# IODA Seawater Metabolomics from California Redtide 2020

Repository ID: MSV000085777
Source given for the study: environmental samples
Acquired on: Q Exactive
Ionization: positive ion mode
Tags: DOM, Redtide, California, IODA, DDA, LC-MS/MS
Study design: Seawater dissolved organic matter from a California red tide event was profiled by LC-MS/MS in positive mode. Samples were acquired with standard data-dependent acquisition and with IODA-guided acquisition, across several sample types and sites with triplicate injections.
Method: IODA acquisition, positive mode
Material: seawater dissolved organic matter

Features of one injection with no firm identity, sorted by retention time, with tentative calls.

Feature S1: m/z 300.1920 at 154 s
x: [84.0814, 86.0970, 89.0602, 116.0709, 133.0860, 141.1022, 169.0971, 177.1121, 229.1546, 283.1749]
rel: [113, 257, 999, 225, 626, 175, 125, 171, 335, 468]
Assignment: Ion formula probably C14H26N3O4+. Estimated probability 0.70.
Assigned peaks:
  229.1546 C11H21N2O3+ loss of C3H5NO
  169.0971 C8H13N2O2+
  141.1022 C7H13N2O+
  116.0709 C5H10NO2+
  86.0970 C5H12N+
  84.0814 C5H10N+

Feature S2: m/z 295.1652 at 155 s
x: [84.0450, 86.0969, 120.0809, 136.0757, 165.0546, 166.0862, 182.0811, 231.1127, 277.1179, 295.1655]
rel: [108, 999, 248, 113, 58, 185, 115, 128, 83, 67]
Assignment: Tentatively H-Leu-Tyr-OH, CC(C)CC(N)C(=O)NC(Cc1ccc(O)cc1)C(=O)O or a related isomer (C15H22N2O4, [M+H]+). Estimated probability 0.56.
Possible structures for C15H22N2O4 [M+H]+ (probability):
  H-Leu-Tyr-OH, CC(C)CC(N)C(=O)NC(Cc1ccc(O)cc1)C(=O)O (0.56)
  Ile-Tyr, CCC(C)C(N)C(=O)NC(Cc1ccc(O)cc1)C(=O)O (0.11)
  something else (0.33)
Assigned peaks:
  295.1655 C15H23N2O4+ (precursor)
  231.1127 C13H15N2O2+ loss of C2H8O2
  182.0811 C9H12NO3+
  166.0862 C9H12NO2+
  165.0546 C9H9O3+
  136.0757 C8H10NO+
  120.0809 C8H10N+
  86.0969 C5H12N+
  84.0450 C4H6NO+

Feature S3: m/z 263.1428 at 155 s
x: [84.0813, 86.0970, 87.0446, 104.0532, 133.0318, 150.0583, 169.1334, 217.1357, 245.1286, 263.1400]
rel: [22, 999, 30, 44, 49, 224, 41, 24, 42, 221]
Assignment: Likely Leu-met, CSCCC(NC(=O)C(N)CC(C)C)C(=O)O or a close isomer (C11H22N2O3S, [M+H]+). Class: Carboxylic acids and derivatives. Estimated probability 0.75.
Possible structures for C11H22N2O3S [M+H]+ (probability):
  Leu-met, CSCCC(NC(=O)C(N)CC(C)C)C(=O)O (0.25)
  H-Ile-Met-OH, CCC(C)C(N)C(=O)NC(CCSC)C(=O)O (0.07)
  something else (0.68)
Assigned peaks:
  263.1400 C11H23N2O3S+ (precursor)
  169.1334 C9H17N2O+ loss of C2H6O2S
  150.0583 C5H12NO2S+
  133.0318 C5H9O2S+
  104.0532 C4H10NS+
  86.0970 C5H12N+

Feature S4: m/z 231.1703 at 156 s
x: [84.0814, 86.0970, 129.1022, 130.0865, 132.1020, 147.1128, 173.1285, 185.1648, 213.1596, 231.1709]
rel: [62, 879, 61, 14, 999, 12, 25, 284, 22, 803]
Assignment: Ion C11H23N2O3+, likely [M+H]+ of C11H22N2O3; structure open. Estimated probability 0.99.
Possible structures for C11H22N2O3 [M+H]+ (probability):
  Valylleucine, CC(C)CC(NC(=O)C(N)C(C)C)C(=O)O (0.25)
  ValylIsoleucine, CCC(C)C(NC(=O)C(N)C(C)C)C(=O)O (0.11)
  Leucylvaline, CC(C)CC(N)C(=O)NC(C(=O)O)C(C)C (0.04)
  something else (0.60)
Assigned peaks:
  231.1709 C11H23N2O3+ (precursor)
  185.1648 C10H21N2O+ loss of CH2O2
  132.1020 C6H14NO2+ loss of C5H9NO
  129.1022 C6H13N2O+
  86.0970 C5H12N+
  84.0814 C5H10N+

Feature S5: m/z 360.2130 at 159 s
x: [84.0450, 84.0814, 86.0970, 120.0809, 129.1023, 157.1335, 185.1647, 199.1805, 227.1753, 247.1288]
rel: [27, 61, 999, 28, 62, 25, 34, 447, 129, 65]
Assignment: Ion C16H30N3O6+, likely [M+H]+ of C16H29N3O6; structure open. Estimated probability 0.98.
Possible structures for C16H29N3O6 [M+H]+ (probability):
  Ile-Ile-Asp, CCC(C)C(N)C(=O)NC(C(=O)NC(CC(=O)O)C(=O)O)C(C)CC (0.11)
  Ile-Leu-Asp, CCC(C)C(N)C(=O)NC(CC(C)C)C(=O)NC(CC(=O)O)C(=O)O (0.09)
  Leu-Ile-Asp, CCC(C)C(NC(=O)C(N)CC(C)C)C(=O)NC(CC(=O)O)C(=O)O (0.08)
  Leu-Leu-Asp, CC(C)CC(N)C(=O)NC(CC(C)C)C(=O)NC(CC(=O)O)C(=O)O (0.06)
  something else (0.66)
Assigned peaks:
  247.1288 C10H19N2O5+
  227.1753 C12H23N2O2+
  199.1805 C11H23N2O+
  129.1023 C6H13N2O+
  86.0970 C5H12N+
  84.0814 C5H10N+

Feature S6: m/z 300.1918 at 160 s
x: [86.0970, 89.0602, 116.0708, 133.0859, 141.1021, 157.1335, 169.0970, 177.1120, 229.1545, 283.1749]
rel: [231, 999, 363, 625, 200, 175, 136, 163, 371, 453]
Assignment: Ion C14H26N3O4+, likely [M+H]+ of C14H25N3O4; structure open. Estimated probability 0.70.
Assigned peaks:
  229.1545 C11H21N2O3+ loss of C3H5NO
  169.0970 C8H13N2O2+
  157.1335 C8H17N2O+
  141.1021 C7H13N2O+
  116.0708 C5H10NO2+
  86.0970 C5H12N+

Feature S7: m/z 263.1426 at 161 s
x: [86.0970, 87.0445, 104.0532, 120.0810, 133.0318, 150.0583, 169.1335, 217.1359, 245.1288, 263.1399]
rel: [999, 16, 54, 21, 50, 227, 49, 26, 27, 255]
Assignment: Ion C11H23N2O3S+, likely [M+H]+ of C11H22N2O3S; structure open. Estimated probability 0.92.
Possible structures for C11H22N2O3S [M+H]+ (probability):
  Leu-met, CSCCC(NC(=O)C(N)CC(C)C)C(=O)O (0.17)
  H-Ile-Met-OH, CCC(C)C(N)C(=O)NC(CCSC)C(=O)O (0.07)
  something else (0.76)
Assigned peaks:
  263.1399 C11H23N2O3S+ (precursor)
  169.1335 C9H17N2O+ loss of C2H6O2S
  150.0583 C5H12NO2S+
  133.0318 C5H9O2S+
  104.0532 C4H10NS+
  86.0970 C5H12N+

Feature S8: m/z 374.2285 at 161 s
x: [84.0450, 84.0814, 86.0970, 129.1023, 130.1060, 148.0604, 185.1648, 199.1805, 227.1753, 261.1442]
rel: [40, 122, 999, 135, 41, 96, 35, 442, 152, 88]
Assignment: Tentatively Ile-Ile-Glu, CCC(C)C(N)C(=O)NC(C(=O)NC(CCC(=O)O)C(=O)O)C(C)CC or a related isomer (C17H31N3O6, [M+H]+). Estimated probability 0.51.
Possible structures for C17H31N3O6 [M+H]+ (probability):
  Ile-Ile-Glu, CCC(C)C(N)C(=O)NC(C(=O)NC(CCC(=O)O)C(=O)O)C(C)CC (0.16)
  Leu-Leu-Glu, CC(C)CC(N)C(=O)NC(CC(C)C)C(=O)NC(CCC(=O)O)C(=O)O (0.10)
  Ile-Leu-Glu, CCC(C)C(N)C(=O)NC(CC(C)C)C(=O)NC(CCC(=O)O)C(=O)O (0.07)
  Leu-Ile-Glu, CCC(C)C(NC(=O)C(N)CC(C)C)C(=O)NC(CCC(=O)O)C(=O)O (0.05)
  something else (0.62)
Assigned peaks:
  261.1442 C11H21N2O5+
  227.1753 C12H23N2O2+
  199.1805 C11H23N2O+
  148.0604 C5H10NO4+
  129.1023 C6H13N2O+
  86.0970 C5H12N+
  84.0814 C5H10N+
  84.0450 C4H6NO+

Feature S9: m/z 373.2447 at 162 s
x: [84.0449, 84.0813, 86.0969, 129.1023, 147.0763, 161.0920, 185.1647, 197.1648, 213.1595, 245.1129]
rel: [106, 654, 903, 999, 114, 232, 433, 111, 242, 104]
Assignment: Ion C17H33N4O5+, likely [M+H]+ of C17H32N4O5; structure open. Estimated probability 0.88.
Assigned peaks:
  245.1129 C10H17N2O5+
  213.1595 C11H21N2O2+
  197.1648 C11H21N2O+
  185.1647 C10H21N2O+
  161.0920 C6H13N2O3+
  129.1023 C6H13N2O+
  86.0969 C5H12N+
  84.0813 C5H10N+
  84.0449 C4H6NO+

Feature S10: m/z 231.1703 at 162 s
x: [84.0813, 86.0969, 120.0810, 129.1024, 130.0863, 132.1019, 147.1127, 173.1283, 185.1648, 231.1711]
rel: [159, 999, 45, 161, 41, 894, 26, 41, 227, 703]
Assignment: Ion C11H23N2O3+, likely [M+H]+ of C11H22N2O3; structure open. Class: Carboxylic acids and derivatives. Estimated probability 0.97.
Possible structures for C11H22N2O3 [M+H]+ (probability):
  Valylleucine, CC(C)CC(NC(=O)C(N)C(C)C)C(=O)O (0.25)
  ValylIsoleucine, CCC(C)C(NC(=O)C(N)C(C)C)C(=O)O (0.11)
  Leucylvaline, CC(C)CC(N)C(=O)NC(C(=O)O)C(C)C (0.04)
  something else (0.60)
Assigned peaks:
  231.1711 C11H23N2O3+ (precursor)
  185.1648 C10H21N2O+ loss of CH2O2
  173.1283 C8H17N2O2+ loss of C3H6O
  132.1019 C6H14NO2+ loss of C5H9NO
  130.0863 C6H12NO2+
  129.1024 C6H13N2O+
  120.0810 C8H10N+
  86.0969 C5H12N+
  84.0813 C5H10N+

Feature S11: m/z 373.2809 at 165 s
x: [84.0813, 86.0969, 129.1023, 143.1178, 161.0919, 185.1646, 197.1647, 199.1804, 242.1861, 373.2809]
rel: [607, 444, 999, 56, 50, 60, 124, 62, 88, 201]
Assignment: Tentatively Leu-Lys-Leu, CC(C)CC(N)C(=O)NC(CCCCN)C(=O)NC(CC(C)C)C(=O)O or a related isomer (C18H36N4O4, [M+H]+). Estimated probability 0.52.
Assigned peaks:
  373.2809 C18H37N4O4+ (precursor)
  242.1861 C12H24N3O2+
  199.1804 C11H23N2O+
  197.1647 C11H21N2O+
  185.1646 C10H21N2O+
  161.0919 C6H13N2O3+
  143.1178 C7H15N2O+
  129.1023 C6H13N2O+
  86.0969 C5H12N+
  84.0813 C5H10N+

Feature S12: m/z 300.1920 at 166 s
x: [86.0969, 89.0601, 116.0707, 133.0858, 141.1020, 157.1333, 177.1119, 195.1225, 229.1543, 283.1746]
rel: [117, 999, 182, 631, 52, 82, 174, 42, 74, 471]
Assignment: Ion C14H26N3O4+, likely [M+H]+ of C14H25N3O4; structure open. Estimated probability 0.70.
Assigned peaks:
  229.1543 C11H21N2O3+ loss of C3H5NO
  157.1333 C8H17N2O+
  141.1020 C7H13N2O+
  116.0707 C5H10NO2+
  86.0969 C5H12N+

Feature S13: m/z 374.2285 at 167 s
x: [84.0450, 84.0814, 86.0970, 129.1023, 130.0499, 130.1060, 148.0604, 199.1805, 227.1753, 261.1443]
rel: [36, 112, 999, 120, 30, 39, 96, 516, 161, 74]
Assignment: Tentatively Ile-Ile-Glu, CCC(C)C(N)C(=O)NC(C(=O)NC(CCC(=O)O)C(=O)O)C(C)CC or a related isomer (C17H31N3O6, [M+H]+). Estimated probability 0.51.
Possible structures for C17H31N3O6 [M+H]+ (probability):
  Ile-Ile-Glu, CCC(C)C(N)C(=O)NC(C(=O)NC(CCC(=O)O)C(=O)O)C(C)CC (0.17)
  Leu-Leu-Glu, CC(C)CC(N)C(=O)NC(CC(C)C)C(=O)NC(CCC(=O)O)C(=O)O (0.10)
  Ile-Leu-Glu, CCC(C)C(N)C(=O)NC(CC(C)C)C(=O)NC(CCC(=O)O)C(=O)O (0.07)
  Leu-Ile-Glu, CCC(C)C(NC(=O)C(N)CC(C)C)C(=O)NC(CCC(=O)O)C(=O)O (0.05)
  something else (0.61)
Assigned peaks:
  261.1443 C11H21N2O5+
  227.1753 C12H23N2O2+
  199.1805 C11H23N2O+
  148.0604 C5H10NO4+
  129.1023 C6H13N2O+
  86.0970 C5H12N+
  84.0814 C5H10N+

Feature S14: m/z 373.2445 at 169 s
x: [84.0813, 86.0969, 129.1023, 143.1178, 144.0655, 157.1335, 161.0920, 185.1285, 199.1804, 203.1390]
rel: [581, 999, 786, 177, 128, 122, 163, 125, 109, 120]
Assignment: Ion C17H33N4O5+, likely [M+H]+ of C17H32N4O5; structure open. Estimated probability 0.89.
Assigned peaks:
  203.1390 C9H19N2O3+
  199.1804 C11H23N2O+
  185.1285 C9H17N2O2+
  161.0920 C6H13N2O3+
  157.1335 C8H17N2O+
  144.0655 C6H10NO3+
  143.1178 C7H15N2O+
  129.1023 C6H13N2O+
  86.0969 C5H12N+
  84.0813 C5H10N+

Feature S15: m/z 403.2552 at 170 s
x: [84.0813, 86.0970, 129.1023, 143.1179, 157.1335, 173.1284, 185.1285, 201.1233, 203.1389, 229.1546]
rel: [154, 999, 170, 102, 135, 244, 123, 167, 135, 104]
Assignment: Ion formula probably C18H35N4O6+. Estimated probability 0.60.
Assigned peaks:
  229.1546 C11H21N2O3+
  203.1389 C9H19N2O3+
  201.1233 C9H17N2O3+
  185.1285 C9H17N2O2+
  173.1284 C8H17N2O2+
  157.1335 C8H17N2O+
  143.1179 C7H15N2O+
  129.1023 C6H13N2O+
  86.0970 C5H12N+
  84.0813 C5H10N+

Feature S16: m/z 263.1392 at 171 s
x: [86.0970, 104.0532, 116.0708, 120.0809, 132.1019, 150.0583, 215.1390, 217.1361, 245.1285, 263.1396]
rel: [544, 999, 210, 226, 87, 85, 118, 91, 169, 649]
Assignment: Ion C14H19N2O3+, likely [M+H]+ of C14H18N2O3; structure open. This scan alone may not settle the call. Estimated probability 0.73.
Possible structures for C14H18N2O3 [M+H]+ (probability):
  Reposal, CCC1(C2=CC3CCC(C2)C3)C(=O)NC(=O)NC1=O (0.23)
  Methohexital, C=CCC1(C(C)C#CCC)C(=O)NC(=O)N(C)C1=O (0.03)
  something else (0.74)
Assigned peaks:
  263.1396 C14H19N2O3+ (precursor)
  245.1285 C14H17N2O2+ loss of H2O
  132.1019 C6H14NO2+
  120.0809 C8H10N+
  116.0708 C5H10NO2+
  86.0970 C5H12N+

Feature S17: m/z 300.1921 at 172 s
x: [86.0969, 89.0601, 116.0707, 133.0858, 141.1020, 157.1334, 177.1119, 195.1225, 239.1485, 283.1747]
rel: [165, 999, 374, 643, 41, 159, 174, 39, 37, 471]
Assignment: Ion C14H26N3O4+, likely [M+H]+ of C14H25N3O4; structure open. Estimated probability 0.70.
Assigned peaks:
  157.1334 C8H17N2O+
  141.1020 C7H13N2O+
  116.0707 C5H10NO2+
  86.0969 C5H12N+

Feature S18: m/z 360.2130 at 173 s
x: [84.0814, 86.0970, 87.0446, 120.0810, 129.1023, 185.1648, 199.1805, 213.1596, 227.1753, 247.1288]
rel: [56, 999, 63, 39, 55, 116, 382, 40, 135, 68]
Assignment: Ion C16H30N3O6+, likely [M+H]+ of C16H29N3O6; structure open. Estimated probability 0.96.
Possible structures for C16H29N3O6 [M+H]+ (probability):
  Ile-Ile-Asp, CCC(C)C(N)C(=O)NC(C(=O)NC(CC(=O)O)C(=O)O)C(C)CC (0.11)
  Ile-Leu-Asp, CCC(C)C(N)C(=O)NC(CC(C)C)C(=O)NC(CC(=O)O)C(=O)O (0.09)
  Leu-Ile-Asp, CCC(C)C(NC(=O)C(N)CC(C)C)C(=O)NC(CC(=O)O)C(=O)O (0.08)
  Leu-Leu-Asp, CC(C)CC(N)C(=O)NC(CC(C)C)C(=O)NC(CC(=O)O)C(=O)O (0.06)
  something else (0.66)
Assigned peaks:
  247.1288 C10H19N2O5+
  227.1753 C12H23N2O2+
  199.1805 C11H23N2O+
  185.1648 C10H21N2O+
  129.1023 C6H13N2O+
  87.0446 C4H7O2+
  86.0970 C5H12N+
  84.0814 C5H10N+

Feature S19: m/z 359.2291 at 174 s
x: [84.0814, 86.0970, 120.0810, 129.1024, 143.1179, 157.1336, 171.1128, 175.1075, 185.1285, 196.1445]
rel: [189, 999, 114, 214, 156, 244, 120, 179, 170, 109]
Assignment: Ion C16H31N4O5+, likely [M+H]+ of C16H30N4O5; structure open. Estimated probability 0.88.
Assigned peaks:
  196.1445 C10H18N3O+
  185.1285 C9H17N2O2+
  175.1075 C7H15N2O3+
  171.1128 C8H15N2O2+
  157.1336 C8H17N2O+
  143.1179 C7H15N2O+
  129.1024 C6H13N2O+
  120.0810 C8H10N+
  86.0970 C5H12N+
  84.0814 C5H10N+

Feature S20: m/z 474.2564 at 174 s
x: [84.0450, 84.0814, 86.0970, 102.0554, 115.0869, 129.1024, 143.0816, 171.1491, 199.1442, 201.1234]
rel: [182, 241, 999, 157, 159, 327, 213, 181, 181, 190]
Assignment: Ion formula probably C20H36N5O8+. Estimated probability 0.51.
Assigned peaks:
  201.1234 C9H17N2O3+
  199.1442 C10H19N2O2+
  171.1491 C9H19N2O+
  143.0816 C6H11N2O2+
  129.1024 C6H13N2O+
  115.0869 C5H11N2O+
  102.0554 C4H8NO2+
  86.0970 C5H12N+
  84.0814 C5H10N+
  84.0450 C4H6NO+

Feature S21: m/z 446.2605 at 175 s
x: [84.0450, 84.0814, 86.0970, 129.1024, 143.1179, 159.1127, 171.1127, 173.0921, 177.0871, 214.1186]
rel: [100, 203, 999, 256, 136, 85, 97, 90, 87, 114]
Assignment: Ion formula probably C19H36N5O7+. Estimated probability 0.63.
Assigned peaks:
  214.1186 C9H16N3O3+
  177.0871 C6H13N2O4+
  173.0921 C7H13N2O3+
  171.1127 C8H15N2O2+
  159.1127 C7H15N2O2+
  143.1179 C7H15N2O+
  129.1024 C6H13N2O+
  86.0970 C5H12N+
  84.0814 C5H10N+
  84.0450 C4H6NO+

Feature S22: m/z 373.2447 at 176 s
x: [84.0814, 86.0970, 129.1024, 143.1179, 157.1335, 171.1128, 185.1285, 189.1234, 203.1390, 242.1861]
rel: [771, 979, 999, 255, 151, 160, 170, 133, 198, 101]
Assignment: Ion C17H33N4O5+, likely [M+H]+ of C17H32N4O5; structure open. Estimated probability 0.89.
Assigned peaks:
  242.1861 C12H24N3O2+
  203.1390 C9H19N2O3+
  189.1234 C8H17N2O3+
  185.1285 C9H17N2O2+
  171.1128 C8H15N2O2+
  157.1335 C8H17N2O+
  143.1179 C7H15N2O+
  129.1024 C6H13N2O+
  86.0970 C5H12N+
  84.0814 C5H10N+

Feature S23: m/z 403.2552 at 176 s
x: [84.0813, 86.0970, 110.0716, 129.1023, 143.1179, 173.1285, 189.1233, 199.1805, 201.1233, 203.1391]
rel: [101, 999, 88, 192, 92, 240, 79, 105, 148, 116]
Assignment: Ion formula probably C18H35N4O6+. Estimated probability 0.60.
Assigned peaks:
  203.1391 C9H19N2O3+
  201.1233 C9H17N2O3+
  199.1805 C11H23N2O+
  189.1233 C8H17N2O3+
  173.1285 C8H17N2O2+
  143.1179 C7H15N2O+
  129.1023 C6H13N2O+
  110.0716 C5H8N3+
  86.0970 C5H12N+
  84.0813 C5H10N+

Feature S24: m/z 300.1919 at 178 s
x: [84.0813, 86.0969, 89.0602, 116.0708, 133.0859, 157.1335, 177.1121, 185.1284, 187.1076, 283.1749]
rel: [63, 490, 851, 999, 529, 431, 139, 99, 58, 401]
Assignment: Ion formula probably C14H26N3O4+. Estimated probability 0.70.
Assigned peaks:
  187.1076 C8H15N2O3+
  185.1284 C9H17N2O2+
  157.1335 C8H17N2O+
  116.0708 C5H10NO2+
  86.0969 C5H12N+
  84.0813 C5H10N+

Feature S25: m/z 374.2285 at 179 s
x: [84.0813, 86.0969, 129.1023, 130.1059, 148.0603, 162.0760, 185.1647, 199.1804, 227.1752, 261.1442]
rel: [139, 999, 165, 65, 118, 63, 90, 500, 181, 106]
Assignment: Tentatively Ile-Ile-Glu, CCC(C)C(N)C(=O)NC(C(=O)NC(CCC(=O)O)C(=O)O)C(C)CC or a related isomer (C17H31N3O6, [M+H]+). Estimated probability 0.51.
Possible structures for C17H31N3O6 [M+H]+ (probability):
  Ile-Ile-Glu, CCC(C)C(N)C(=O)NC(C(=O)NC(CCC(=O)O)C(=O)O)C(C)CC (0.16)
  Leu-Leu-Glu, CC(C)CC(N)C(=O)NC(CC(C)C)C(=O)NC(CCC(=O)O)C(=O)O (0.10)
  Ile-Leu-Glu, CCC(C)C(N)C(=O)NC(CC(C)C)C(=O)NC(CCC(=O)O)C(=O)O (0.07)
  Leu-Ile-Glu, CCC(C)C(NC(=O)C(N)CC(C)C)C(=O)NC(CCC(=O)O)C(=O)O (0.05)
  something else (0.62)
Assigned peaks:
  261.1442 C11H21N2O5+
  227.1752 C12H23N2O2+
  199.1804 C11H23N2O+
  185.1647 C10H21N2O+
  162.0760 C6H12NO4+
  148.0603 C5H10NO4+
  129.1023 C6H13N2O+
  86.0969 C5H12N+
  84.0813 C5H10N+

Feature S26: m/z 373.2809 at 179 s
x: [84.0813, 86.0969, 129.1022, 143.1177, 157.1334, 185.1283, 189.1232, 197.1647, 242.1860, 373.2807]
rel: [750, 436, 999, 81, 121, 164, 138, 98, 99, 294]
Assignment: Tentatively Leu-Lys-Leu, CC(C)CC(N)C(=O)NC(CCCCN)C(=O)NC(CC(C)C)C(=O)O or a related isomer (C18H36N4O4, [M+H]+). Estimated probability 0.52.
Assigned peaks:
  373.2807 C18H37N4O4+ (precursor)
  242.1860 C12H24N3O2+
  197.1647 C11H21N2O+
  189.1232 C8H17N2O3+
  185.1283 C9H17N2O2+
  157.1334 C8H17N2O+
  143.1177 C7H15N2O+
  129.1022 C6H13N2O+
  86.0969 C5H12N+
  84.0813 C5H10N+

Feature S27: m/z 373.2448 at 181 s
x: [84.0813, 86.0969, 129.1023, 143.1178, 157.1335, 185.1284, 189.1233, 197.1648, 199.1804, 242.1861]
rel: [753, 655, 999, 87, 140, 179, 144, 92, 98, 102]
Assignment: Ion C17H33N4O5+, likely [M+H]+ of C17H32N4O5; structure open. Estimated probability 0.89.
Assigned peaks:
  242.1861 C12H24N3O2+
  199.1804 C11H23N2O+
  197.1648 C11H21N2O+
  189.1233 C8H17N2O3+
  185.1284 C9H17N2O2+
  157.1335 C8H17N2O+
  143.1178 C7H15N2O+
  129.1023 C6H13N2O+
  86.0969 C5H12N+
  84.0813 C5H10N+

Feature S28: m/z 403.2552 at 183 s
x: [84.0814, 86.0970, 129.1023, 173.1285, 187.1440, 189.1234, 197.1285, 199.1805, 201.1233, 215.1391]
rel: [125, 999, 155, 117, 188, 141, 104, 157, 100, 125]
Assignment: Ion formula probably C18H35N4O6+. Estimated probability 0.60.
Assigned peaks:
  215.1391 C10H19N2O3+
  201.1233 C9H17N2O3+
  199.1805 C11H23N2O+
  197.1285 C10H17N2O2+
  189.1234 C8H17N2O3+
  187.1440 C9H19N2O2+
  173.1285 C8H17N2O2+
  129.1023 C6H13N2O+
  86.0970 C5H12N+
  84.0814 C5H10N+

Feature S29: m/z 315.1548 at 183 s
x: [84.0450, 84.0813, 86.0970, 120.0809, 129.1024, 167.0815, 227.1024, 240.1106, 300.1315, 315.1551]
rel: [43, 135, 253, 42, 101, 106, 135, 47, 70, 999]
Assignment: Ion formula probably C14H23N2O6+. Estimated probability 0.58.
Assigned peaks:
  315.1551 C14H23N2O6+ (precursor)
  300.1315 C13H20N2O6+•
  240.1106 C11H16N2O4+•
  227.1024 C10H15N2O4+ loss of C4H8O2
  167.0815 C8H11N2O2+
  129.1024 C6H13N2O+
  120.0809 C8H10N+
  86.0970 C5H12N+
  84.0813 C5H10N+
  84.0450 C4H6NO+

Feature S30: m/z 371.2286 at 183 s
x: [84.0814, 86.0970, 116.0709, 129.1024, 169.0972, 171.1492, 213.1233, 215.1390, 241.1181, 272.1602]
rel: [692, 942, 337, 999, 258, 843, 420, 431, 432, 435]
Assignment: Ion formula probably C17H31N4O5+. Estimated probability 0.65.
Assigned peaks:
  272.1602 C12H22N3O4+ loss of C5H9NO
  241.1181 C11H17N2O4+
  215.1390 C10H19N2O3+
  213.1233 C10H17N2O3+
  171.1492 C9H19N2O+
  169.0972 C8H13N2O2+
  129.1024 C6H13N2O+
  116.0709 C5H10NO2+
  86.0970 C5H12N+
  84.0814 C5H10N+

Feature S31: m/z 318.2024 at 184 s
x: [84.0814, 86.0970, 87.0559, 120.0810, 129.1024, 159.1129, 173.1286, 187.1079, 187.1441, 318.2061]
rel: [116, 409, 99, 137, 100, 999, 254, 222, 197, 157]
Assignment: Tentatively Ser-Val-Leu, CC(C)CC(NC(=O)C(NC(=O)C(N)CO)C(C)C)C(=O)O or a related isomer (C14H27N3O5, [M+H]+). Class: Carboxylic acids and derivatives. Estimated probability 0.51.
Possible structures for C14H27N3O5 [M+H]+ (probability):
  Ser-Val-Ile, CCC(C)C(NC(=O)C(NC(=O)C(N)CO)C(C)C)C(=O)O (0.20)
  Ser-Val-Leu, CC(C)CC(NC(=O)C(NC(=O)C(N)CO)C(C)C)C(=O)O (0.15)
  Ser-Leu-Val, CC(C)CC(NC(=O)C(N)CO)C(=O)NC(C(=O)O)C(C)C (0.07)
  something else (0.58)
Assigned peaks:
  318.2061 C14H28N3O5+ (precursor)
  187.1441 C9H19N2O2+
  187.1079 C8H15N2O3+
  173.1286 C8H17N2O2+
  159.1129 C7H15N2O2+
  129.1024 C6H13N2O+
  120.0810 C8H10N+
  87.0559 C3H7N2O+
  86.0970 C5H12N+
  84.0814 C5H10N+

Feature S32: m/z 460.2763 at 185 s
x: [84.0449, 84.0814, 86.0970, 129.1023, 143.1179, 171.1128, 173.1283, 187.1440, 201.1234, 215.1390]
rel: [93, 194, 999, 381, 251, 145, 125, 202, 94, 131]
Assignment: Ion C20H38N5O7+, likely [M+H]+ of C20H37N5O7; structure open. Estimated probability 0.84.
Assigned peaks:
  215.1390 C10H19N2O3+
  201.1234 C9H17N2O3+
  187.1440 C9H19N2O2+
  173.1283 C8H17N2O2+
  171.1128 C8H15N2O2+
  143.1179 C7H15N2O+
  129.1023 C6H13N2O+
  86.0970 C5H12N+
  84.0814 C5H10N+
  84.0449 C4H6NO+

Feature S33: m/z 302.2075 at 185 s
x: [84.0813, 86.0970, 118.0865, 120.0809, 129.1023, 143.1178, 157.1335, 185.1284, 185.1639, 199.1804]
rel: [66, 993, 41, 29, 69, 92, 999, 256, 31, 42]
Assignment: Tentatively Ala-Ile-Val, CCC(C)C(NC(=O)C(C)N)C(=O)NC(C(=O)O)C(C)C or a related isomer (C14H27N3O4, [M+H]+). Estimated probability 0.57.
Possible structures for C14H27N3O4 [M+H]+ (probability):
  Ala-Ile-Val, CCC(C)C(NC(=O)C(C)N)C(=O)NC(C(=O)O)C(C)C (0.57)
  Ala-Leu-Val, CC(C)CC(NC(=O)C(C)N)C(=O)NC(C(=O)O)C(C)C (0.06)
  something else (0.37)
Assigned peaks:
  199.1804 C11H23N2O+
  185.1284 C9H17N2O2+
  157.1335 C8H17N2O+
  143.1178 C7H15N2O+
  129.1023 C6H13N2O+
  118.0865 C5H12NO2+
  86.0970 C5H12N+
  84.0813 C5H10N+

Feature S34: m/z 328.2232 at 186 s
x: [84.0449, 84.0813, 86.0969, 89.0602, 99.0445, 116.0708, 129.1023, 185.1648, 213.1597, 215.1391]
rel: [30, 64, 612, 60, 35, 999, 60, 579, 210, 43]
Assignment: Tentatively Ile-Val-Pro, CCC(C)C(N)C(=O)NC(C(=O)N1CCCC1C(=O)O)C(C)C or a related isomer (C16H29N3O4, [M+H]+). Estimated probability 0.51.
Possible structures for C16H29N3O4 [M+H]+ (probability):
  Val-Leu-Pro, CC(C)CC(NC(=O)C(N)C(C)C)C(=O)N1CCCC1C(=O)O (0.04)
  Leu-Val-Pro, CC(C)CC(N)C(=O)NC(C(=O)N1CCCC1C(=O)O)C(C)C (0.04)
  Val-Ile-Pro, CCC(C)C(NC(=O)C(N)C(C)C)C(=O)N1CCCC1C(=O)O (0.03)
  Ile-Val-Pro, CCC(C)C(N)C(=O)NC(C(=O)N1CCCC1C(=O)O)C(C)C (0.03)
  something else (0.86)
Assigned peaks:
  215.1391 C10H19N2O3+
  213.1597 C11H21N2O2+
  185.1648 C10H21N2O+
  129.1023 C6H13N2O+
  116.0708 C5H10NO2+
  86.0969 C5H12N+
  84.0813 C5H10N+
